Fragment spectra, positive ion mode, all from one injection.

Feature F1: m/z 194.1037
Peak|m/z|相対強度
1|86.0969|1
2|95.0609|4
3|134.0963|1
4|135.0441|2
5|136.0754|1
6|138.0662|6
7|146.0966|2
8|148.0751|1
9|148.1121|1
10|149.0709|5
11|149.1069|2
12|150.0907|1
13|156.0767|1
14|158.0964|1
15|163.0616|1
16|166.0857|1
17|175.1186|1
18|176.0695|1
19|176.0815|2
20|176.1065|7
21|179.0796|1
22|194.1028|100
The ion is C8H12N5O+. A better scan would help confirm this. RT = 60 s

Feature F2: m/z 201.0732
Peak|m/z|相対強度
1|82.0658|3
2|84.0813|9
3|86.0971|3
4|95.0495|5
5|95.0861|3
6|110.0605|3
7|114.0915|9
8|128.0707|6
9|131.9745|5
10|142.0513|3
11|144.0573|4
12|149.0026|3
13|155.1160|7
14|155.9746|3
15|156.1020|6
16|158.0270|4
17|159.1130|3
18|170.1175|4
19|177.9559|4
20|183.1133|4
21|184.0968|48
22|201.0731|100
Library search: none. Formula: undetermined. Small ions: 128.0707 C6H10NO2+, 110.0605 C6H8NO+. RT = 60 s

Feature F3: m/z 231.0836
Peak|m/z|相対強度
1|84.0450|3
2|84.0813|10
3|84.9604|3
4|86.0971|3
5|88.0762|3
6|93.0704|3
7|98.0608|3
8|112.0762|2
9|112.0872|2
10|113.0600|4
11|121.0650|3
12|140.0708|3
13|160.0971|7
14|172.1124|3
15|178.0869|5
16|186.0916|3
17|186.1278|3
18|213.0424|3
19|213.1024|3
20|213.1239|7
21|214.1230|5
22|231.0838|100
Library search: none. Formula: undetermined. Small ions: 140.0708 C7H10NO2+, 121.0650 C8H9O+, 112.0872 C5H10N3+, 93.0704 C7H9+. RT = 63 s

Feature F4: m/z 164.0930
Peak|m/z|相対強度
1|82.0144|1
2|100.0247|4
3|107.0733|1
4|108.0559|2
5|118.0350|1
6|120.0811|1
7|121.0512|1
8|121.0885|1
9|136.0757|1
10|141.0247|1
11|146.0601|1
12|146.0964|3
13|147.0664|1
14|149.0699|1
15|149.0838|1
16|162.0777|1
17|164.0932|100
The ion is C7H10N5+. A better scan would help confirm this. RT = 64 s

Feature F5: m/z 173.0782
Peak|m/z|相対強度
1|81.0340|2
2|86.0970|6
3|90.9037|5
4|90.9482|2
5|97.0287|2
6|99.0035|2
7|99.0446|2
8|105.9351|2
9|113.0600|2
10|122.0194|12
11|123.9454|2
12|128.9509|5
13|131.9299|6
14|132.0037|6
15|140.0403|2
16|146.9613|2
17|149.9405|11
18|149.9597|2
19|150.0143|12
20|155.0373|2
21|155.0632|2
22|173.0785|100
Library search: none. Formula: undetermined. Small ions: 99.0446 C5H7O2+, 97.0287 C5H5O2+. RT = 60 s

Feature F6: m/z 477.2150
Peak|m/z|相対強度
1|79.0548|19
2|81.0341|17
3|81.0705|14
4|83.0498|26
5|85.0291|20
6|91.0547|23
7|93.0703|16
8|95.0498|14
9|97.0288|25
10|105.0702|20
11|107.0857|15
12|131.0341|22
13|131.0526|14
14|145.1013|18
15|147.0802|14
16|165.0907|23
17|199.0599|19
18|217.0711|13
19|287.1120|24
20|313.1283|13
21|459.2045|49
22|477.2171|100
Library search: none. Formula: undetermined. Small ions: 145.1013 C11H13+, 131.0341 C5H7O4+, 107.0857 C8H11+, 105.0702 C8H9+, 97.0288 C5H5O2+, 95.0498 C6H7O+, 93.0703 C7H9+, 91.0547 C7H7+, 85.0291 C4H5O2+, 83.0498 C5H7O+, 81.0705 C6H9+, 81.0341 C5H5O+, 79.0548 C6H7+. Commonly read as 91.0547 (benzyl or tropylium), though other structures fit. RT = 59 s

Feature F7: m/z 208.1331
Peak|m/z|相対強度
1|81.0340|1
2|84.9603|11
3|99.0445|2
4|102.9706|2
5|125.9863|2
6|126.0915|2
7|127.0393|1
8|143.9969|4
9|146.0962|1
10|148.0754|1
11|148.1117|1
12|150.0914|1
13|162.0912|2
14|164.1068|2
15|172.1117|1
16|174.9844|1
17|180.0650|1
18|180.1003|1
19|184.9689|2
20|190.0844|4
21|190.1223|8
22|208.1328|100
Ion formula probably C12H18NO2+. A better scan would help confirm this. RT = 62 s

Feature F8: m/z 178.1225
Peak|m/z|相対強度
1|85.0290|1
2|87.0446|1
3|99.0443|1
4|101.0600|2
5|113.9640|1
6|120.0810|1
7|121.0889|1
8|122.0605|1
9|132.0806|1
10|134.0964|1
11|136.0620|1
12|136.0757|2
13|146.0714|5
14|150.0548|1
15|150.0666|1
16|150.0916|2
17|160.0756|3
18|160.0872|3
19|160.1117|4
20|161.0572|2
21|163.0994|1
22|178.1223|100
C11H16NO+; most likely C11H15NO as [M+H]+. No structure assigned. RT = 63 s

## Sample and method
Source given for the study: environmental samples
MS platform: Q Exactive
Material: seawater extracted on PPL resin
Treatment: xenobiotic mix spike
Time: 20 h
Setting: coastal seawater pier
Storage ph: 7
Dose: 0 ng
Title: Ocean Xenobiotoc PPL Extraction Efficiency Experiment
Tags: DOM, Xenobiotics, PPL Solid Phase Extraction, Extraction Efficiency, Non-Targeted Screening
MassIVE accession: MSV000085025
